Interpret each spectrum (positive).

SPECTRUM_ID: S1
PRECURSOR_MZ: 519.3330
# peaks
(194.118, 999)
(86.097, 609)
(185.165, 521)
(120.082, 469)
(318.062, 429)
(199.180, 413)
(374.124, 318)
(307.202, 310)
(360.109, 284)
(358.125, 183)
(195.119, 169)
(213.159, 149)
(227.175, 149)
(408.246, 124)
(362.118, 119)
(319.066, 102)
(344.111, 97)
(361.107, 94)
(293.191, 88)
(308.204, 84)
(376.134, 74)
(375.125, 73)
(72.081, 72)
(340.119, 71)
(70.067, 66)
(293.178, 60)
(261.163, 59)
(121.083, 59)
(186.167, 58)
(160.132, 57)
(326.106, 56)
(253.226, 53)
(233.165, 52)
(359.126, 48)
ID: Fragments with one fitting formula: 120.082 C8H10N+, 86.097 C5H12N+, 72.081 C4H10N+. No formula scored well. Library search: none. Retention 3.8 min.

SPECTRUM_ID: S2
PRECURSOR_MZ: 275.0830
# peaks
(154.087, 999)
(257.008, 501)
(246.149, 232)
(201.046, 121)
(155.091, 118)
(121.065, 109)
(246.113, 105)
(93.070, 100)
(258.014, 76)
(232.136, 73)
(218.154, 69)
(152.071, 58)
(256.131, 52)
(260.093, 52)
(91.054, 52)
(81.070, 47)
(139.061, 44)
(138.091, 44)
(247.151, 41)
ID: Fragments with one fitting formula: 154.087 C8H12NO2+, 152.071 C8H10NO2+, 93.070 C7H9+, 91.054 C7H7+. No formula scored well. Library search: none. Retention 3.9 min.

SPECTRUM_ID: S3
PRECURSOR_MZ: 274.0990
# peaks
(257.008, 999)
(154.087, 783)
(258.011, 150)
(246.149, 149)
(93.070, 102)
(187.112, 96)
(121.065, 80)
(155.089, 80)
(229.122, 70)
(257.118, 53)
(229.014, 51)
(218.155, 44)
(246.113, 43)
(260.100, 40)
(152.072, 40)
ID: Fragments with one fitting formula: 93.070 C7H9+. No formula scored well. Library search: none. Retention 3.9 min.

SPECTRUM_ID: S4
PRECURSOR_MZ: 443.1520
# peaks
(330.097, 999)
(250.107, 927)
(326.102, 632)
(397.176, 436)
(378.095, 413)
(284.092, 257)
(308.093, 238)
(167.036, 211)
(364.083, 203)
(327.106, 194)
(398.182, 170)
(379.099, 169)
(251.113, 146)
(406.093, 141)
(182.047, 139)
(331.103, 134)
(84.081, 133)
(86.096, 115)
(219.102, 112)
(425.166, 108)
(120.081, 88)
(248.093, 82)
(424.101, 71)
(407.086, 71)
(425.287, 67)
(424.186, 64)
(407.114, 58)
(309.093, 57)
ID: Fragments with one fitting formula: 120.081 C8H10N+, 86.096 C5H12N+, 84.081 C5H10N+. No formula scored well. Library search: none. Retention 3.9 min.

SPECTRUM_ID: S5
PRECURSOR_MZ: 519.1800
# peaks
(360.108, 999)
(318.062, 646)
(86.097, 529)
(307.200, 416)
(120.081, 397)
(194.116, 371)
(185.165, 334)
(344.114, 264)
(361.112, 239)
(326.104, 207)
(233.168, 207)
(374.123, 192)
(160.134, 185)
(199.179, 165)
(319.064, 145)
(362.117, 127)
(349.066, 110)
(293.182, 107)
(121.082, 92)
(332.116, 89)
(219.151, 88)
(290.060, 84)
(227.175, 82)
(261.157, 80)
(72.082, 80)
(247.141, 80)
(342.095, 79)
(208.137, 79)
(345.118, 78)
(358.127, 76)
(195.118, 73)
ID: Fragments with one fitting formula: 160.134 C8H18NO2+, 120.081 C8H10N+, 86.097 C5H12N+. No formula scored well. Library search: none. Retention 3.9 min.

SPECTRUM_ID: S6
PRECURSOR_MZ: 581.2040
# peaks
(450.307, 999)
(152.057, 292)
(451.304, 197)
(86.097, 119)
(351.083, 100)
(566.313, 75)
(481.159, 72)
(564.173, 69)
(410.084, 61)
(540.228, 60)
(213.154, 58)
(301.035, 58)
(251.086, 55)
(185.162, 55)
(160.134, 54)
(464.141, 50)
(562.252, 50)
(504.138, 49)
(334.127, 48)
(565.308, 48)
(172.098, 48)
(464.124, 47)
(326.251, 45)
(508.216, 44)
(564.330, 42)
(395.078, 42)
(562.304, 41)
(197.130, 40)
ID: Fragments with one fitting formula: 160.134 C8H18NO2+, 86.097 C5H12N+. No formula scored well. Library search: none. Retention 3.9 min.

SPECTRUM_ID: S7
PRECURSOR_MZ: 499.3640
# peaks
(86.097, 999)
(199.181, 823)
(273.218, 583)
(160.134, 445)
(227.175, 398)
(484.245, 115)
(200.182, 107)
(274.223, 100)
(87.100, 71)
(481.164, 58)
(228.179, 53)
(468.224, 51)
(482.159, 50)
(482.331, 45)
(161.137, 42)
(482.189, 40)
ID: Fragments with one fitting formula: 160.134 C8H18NO2+, 86.097 C5H12N+. No formula scored well. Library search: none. Retention 3.9 min.

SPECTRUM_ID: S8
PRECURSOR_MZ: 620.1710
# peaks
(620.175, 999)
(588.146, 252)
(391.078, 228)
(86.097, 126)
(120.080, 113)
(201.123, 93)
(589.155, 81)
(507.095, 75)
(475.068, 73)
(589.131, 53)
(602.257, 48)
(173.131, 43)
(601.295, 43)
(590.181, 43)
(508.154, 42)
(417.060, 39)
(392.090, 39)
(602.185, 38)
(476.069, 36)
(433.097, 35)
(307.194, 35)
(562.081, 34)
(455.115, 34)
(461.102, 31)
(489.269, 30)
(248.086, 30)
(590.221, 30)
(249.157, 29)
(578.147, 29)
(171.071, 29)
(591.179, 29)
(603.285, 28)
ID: Neutral losses: CH5N to 589.131, CH4O to 588.146. Fragments with one fitting formula: 86.097 C5H12N+. Formula candidates: C25H31N3NaO14+ (73% of fragment height). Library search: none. Retention 3.9 min.

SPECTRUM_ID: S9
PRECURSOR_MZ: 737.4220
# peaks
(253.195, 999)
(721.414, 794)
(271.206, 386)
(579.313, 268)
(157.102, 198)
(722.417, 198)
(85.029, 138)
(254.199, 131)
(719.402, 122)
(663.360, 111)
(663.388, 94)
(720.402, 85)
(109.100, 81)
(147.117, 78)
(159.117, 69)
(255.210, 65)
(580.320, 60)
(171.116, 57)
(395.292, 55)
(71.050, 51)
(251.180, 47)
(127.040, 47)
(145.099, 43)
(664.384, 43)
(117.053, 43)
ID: Fragments with one fitting formula: 159.117 C12H15+, 157.102 C12H13+, 147.117 C11H15+, 85.029 C4H5O2+. No formula scored well. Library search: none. Retention 4.0 min.

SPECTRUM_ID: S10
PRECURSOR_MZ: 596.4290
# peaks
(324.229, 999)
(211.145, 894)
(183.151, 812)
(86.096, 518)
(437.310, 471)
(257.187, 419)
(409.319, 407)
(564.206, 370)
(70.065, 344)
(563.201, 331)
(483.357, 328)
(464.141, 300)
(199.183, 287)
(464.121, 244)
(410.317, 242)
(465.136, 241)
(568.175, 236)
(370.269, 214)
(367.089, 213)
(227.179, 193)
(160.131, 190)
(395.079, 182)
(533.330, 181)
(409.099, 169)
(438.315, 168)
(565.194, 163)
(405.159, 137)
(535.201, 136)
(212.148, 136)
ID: Fragments with one fitting formula: 86.096 C5H12N+, 70.065 C4H8N+. No formula scored well. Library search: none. Retention 4.0 min.

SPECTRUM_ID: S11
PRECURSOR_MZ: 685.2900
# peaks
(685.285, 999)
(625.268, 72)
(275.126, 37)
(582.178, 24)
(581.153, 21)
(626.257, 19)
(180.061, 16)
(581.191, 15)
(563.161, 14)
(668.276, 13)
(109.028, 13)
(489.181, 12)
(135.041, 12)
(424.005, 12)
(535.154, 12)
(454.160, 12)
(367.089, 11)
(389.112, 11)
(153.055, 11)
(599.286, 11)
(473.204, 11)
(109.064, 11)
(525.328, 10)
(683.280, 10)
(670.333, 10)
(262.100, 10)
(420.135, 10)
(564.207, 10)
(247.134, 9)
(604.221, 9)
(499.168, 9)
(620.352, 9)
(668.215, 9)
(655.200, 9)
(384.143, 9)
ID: Neutral losses: C2H4O2 to 625.268. Fragments with one fitting formula: 153.055 C8H9O3+. No formula scored well. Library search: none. Retention 4.0 min.

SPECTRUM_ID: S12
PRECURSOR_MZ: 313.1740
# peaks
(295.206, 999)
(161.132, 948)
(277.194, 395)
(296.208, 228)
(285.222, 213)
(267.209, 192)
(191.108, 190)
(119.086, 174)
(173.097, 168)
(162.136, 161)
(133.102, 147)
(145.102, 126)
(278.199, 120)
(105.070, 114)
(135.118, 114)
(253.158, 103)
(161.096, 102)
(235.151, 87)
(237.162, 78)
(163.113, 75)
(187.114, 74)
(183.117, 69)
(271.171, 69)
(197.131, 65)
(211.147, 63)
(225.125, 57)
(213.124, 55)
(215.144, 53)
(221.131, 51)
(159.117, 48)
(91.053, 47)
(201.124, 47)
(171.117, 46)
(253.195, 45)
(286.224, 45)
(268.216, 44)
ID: Fragments with one fitting formula: 161.132 C12H17+, 145.102 C11H13+, 133.102 C10H13+, 119.086 C9H11+, 105.070 C8H9+. No formula scored well. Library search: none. Retention 4.0 min.

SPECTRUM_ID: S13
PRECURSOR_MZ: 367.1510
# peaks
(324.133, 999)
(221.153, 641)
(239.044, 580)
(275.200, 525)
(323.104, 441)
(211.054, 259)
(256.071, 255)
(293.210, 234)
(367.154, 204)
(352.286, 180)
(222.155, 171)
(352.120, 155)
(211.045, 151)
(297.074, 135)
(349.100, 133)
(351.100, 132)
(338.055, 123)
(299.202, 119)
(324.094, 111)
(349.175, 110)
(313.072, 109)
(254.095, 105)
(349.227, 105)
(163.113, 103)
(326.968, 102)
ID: Fragments with one fitting formula: 163.113 C11H15O+. Formula candidates: C18H27N2O2S2+ (47% of fragment height). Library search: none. Retention 4.0 min.

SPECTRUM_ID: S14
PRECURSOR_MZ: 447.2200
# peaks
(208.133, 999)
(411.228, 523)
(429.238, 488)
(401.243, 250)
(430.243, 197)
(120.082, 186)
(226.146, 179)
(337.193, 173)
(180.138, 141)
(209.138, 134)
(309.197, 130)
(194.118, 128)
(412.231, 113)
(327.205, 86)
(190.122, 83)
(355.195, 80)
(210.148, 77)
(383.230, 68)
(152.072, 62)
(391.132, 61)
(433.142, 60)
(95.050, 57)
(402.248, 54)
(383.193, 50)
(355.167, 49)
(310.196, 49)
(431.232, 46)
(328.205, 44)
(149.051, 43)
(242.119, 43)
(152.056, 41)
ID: Fragments with one fitting formula: 120.082 C8H10N+, 95.050 C6H7O+. No formula scored well. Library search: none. Retention 4.1 min.

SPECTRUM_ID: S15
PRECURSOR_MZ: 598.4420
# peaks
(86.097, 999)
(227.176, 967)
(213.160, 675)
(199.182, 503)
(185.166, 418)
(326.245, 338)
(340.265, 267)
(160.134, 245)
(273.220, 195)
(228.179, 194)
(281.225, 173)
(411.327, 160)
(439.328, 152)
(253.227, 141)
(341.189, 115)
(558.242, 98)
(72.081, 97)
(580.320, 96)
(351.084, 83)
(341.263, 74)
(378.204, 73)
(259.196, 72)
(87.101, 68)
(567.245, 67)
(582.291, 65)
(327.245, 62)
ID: Fragments with one fitting formula: 160.134 C8H18NO2+, 86.097 C5H12N+, 72.081 C4H10N+. No formula scored well. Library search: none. Retention 4.1 min.

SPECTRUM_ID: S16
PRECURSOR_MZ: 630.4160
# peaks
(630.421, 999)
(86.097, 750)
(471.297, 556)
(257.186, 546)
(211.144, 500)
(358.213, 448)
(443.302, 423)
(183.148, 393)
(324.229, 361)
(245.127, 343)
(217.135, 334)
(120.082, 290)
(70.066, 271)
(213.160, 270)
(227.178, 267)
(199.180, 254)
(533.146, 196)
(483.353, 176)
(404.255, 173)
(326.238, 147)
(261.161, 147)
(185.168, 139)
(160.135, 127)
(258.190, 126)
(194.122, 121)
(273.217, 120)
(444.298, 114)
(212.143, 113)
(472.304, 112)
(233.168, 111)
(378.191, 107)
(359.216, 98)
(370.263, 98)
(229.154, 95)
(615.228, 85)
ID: Fragments with one fitting formula: 120.082 C8H10N+, 86.097 C5H12N+, 70.066 C4H8N+. No formula scored well. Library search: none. Retention 4.1 min.

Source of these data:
Source: Lecanicillium psalliotae
MS platform: Xevo TQ MS
Strain: H35
Medium: oats
Project: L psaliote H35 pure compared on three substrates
Tags: Hyperparasite fungi
